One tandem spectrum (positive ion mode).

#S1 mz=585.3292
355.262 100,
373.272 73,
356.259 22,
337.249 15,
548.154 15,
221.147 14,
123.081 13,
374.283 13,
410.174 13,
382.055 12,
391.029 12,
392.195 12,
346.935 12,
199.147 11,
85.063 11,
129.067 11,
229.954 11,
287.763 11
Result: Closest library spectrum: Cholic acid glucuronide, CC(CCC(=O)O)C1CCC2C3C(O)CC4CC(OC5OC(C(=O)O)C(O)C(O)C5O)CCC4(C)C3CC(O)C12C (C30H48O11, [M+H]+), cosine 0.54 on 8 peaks; too weak to name it. Formula: undetermined. It comes off at 3.8 min.

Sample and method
Organism or sample type: Homo sapiens
Instrument: maXis 4G
Preparation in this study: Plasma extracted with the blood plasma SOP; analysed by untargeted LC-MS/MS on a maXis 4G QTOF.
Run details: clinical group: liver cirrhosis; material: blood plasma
Title: Nobel twin study blood plasma
